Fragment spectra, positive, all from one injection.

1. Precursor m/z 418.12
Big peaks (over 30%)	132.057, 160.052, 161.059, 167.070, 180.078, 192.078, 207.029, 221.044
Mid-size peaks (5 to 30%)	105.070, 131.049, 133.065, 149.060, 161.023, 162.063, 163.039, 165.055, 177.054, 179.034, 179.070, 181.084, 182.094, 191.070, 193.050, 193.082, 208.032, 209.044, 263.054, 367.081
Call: Ion formula probably C21H21O9+. What was isolated is the M+1 isotope of that ion. Retention time: 168 s.

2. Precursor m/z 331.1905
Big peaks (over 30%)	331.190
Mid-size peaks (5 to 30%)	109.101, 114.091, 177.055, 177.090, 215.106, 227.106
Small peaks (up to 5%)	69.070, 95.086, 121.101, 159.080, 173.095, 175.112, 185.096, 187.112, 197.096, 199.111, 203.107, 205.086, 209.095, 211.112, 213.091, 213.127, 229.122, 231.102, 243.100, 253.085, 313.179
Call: Low-mass fragments fit 121.101 C9H13+, 114.091 C6H12NO+, 109.101 C8H13+, 95.086 C7H11+, 69.070 C5H9+. Retention time: 169 s.

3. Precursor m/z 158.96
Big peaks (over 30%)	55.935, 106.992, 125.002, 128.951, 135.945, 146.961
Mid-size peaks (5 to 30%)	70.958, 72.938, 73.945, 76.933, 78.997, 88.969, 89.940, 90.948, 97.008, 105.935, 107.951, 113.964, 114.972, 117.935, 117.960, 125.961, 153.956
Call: Likely inorganic or metal-containing ion. Retention time: 170 s.

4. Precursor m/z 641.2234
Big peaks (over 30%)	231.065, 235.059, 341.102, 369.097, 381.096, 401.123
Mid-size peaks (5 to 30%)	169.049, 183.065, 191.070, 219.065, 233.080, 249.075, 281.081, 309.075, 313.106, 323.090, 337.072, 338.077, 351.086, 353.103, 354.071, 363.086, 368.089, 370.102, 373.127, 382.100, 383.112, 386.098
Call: Unknown. Retention time: 170 s.

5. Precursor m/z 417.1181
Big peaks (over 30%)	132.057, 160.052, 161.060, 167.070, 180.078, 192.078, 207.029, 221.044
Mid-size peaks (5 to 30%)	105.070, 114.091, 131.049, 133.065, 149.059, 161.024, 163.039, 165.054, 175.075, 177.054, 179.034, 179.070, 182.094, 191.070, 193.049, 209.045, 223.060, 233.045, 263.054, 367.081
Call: Low-mass fragments fit 114.091 C6H12NO+, 105.070 C8H9+. Retention time: 172 s.

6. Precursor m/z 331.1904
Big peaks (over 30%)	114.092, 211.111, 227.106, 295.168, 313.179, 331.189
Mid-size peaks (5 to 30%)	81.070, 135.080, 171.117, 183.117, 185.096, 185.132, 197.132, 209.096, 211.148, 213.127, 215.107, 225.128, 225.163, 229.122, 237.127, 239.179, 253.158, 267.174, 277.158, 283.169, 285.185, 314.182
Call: Low-mass fragments fit 171.117 C13H15+, 114.092 C6H12NO+, 81.070 C6H9+. Retention time: 172 s.

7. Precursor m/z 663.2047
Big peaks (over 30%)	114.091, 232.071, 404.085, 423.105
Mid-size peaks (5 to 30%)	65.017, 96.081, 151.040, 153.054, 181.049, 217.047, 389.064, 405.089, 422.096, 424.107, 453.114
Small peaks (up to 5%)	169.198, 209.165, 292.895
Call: Low-mass fragments fit 114.091 C6H12NO+, 96.081 C6H10N+. Retention time: 172 s.

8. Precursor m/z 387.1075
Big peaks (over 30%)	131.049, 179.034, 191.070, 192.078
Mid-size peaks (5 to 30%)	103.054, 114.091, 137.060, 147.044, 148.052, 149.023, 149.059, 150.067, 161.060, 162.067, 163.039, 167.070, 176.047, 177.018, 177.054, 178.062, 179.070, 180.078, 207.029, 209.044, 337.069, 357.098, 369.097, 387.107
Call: Low-mass fragments fit 114.091 C6H12NO+, 103.054 C8H7+. Retention time: 173 s.

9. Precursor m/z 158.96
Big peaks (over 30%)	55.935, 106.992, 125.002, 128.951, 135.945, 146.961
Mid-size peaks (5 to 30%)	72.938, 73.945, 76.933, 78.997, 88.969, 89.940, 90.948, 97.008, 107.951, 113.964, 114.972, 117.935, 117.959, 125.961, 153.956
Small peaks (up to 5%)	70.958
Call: Likely inorganic or metal-containing ion. Retention time: 173 s.

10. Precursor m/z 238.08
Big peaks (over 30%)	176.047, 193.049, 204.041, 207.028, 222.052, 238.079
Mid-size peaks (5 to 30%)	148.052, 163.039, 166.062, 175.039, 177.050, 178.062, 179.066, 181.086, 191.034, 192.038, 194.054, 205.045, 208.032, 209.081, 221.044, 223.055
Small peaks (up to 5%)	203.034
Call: Tentatively 6,7,8-trimethoxychromen-2-one, COc1cc2ccc(=O)oc2c(OC)c1OC or a related isomer (C12H12O5, [M+H]+). What was isolated is the M+1 isotope of that ion. Retention time: 174 s.

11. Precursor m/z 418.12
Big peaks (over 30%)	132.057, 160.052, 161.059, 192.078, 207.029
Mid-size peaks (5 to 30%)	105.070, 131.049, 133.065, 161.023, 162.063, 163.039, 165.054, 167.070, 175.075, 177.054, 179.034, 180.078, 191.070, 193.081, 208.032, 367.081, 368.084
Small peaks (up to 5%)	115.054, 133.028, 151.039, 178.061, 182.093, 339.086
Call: Ion C21H21O9+, likely [M+H]+ of C21H20O9; structure open. What was isolated is the M+1 isotope of that ion. Retention time: 174 s.

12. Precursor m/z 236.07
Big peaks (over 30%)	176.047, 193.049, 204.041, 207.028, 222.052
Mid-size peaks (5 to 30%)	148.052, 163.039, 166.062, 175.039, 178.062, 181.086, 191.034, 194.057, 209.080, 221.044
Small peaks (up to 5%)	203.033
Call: Likely calcium adduct ion: CaC9H17O3Na+. Retention time: 174 s.

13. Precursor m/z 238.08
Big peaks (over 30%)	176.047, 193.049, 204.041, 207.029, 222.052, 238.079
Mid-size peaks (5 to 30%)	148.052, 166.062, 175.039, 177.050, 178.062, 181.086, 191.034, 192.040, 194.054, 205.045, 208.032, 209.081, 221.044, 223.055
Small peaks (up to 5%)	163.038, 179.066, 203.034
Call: Tentatively 6,7,8-trimethoxychromen-2-one, COc1cc2ccc(=O)oc2c(OC)c1OC or a related isomer (C12H12O5, [M+H]+). What was isolated is the M+1 isotope of that ion. Retention time: 177 s.

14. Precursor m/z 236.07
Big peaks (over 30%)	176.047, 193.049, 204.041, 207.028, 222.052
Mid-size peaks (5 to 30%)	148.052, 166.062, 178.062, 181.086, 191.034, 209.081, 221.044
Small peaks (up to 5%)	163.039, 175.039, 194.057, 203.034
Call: Likely calcium adduct ion: CaC9H17O3Na+. Retention time: 178 s.

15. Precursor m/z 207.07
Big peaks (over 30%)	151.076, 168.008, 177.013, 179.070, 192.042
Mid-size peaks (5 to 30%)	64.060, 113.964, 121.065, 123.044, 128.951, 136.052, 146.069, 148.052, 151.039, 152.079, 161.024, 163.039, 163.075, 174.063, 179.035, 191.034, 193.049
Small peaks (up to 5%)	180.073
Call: No confident match or formula. Retention time: 178 s.

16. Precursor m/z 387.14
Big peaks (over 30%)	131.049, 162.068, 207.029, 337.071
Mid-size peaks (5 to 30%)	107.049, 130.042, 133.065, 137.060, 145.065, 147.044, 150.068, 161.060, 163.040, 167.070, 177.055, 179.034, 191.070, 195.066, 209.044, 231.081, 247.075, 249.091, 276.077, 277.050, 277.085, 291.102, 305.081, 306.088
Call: Low-mass fragments fit 107.049 C7H7O+. Retention time: 179 s.

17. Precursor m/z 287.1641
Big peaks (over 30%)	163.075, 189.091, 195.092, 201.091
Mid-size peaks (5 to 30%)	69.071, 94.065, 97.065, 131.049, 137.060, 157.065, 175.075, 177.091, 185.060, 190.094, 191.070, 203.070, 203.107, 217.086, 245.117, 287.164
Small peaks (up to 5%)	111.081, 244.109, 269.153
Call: Low-mass fragments fit 97.065 C6H9O+, 94.065 C6H8N+, 69.071 C5H9+. Retention time: 179 s.

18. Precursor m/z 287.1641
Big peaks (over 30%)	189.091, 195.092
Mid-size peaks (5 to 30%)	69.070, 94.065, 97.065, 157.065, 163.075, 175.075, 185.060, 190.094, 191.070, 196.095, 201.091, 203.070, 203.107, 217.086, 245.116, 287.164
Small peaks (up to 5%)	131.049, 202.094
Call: Low-mass fragments fit 97.065 C6H9O+, 94.065 C6H8N+, 69.070 C5H9+. Retention time: 179 s.

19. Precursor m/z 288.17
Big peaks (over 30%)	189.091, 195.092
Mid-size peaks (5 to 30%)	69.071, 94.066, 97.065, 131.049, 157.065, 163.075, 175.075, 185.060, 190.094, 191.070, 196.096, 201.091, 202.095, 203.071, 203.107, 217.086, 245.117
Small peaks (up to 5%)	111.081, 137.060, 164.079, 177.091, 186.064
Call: Likely calcium adduct ion: CaC10H29N2O3Na+. Retention time: 180 s.

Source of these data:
Organism or sample type: Euphorbiaceae
Mass spectrometer: Q-Exactive Plus
Preparation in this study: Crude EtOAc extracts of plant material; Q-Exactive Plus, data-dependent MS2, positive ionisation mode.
Material: plant crude extract
Setting: New Caledonia
Method: Q-Exactive Plus, ddMS2, positive mode
Extract: ethyl acetate
Study: New Caledonian Euphorbiaceae part1
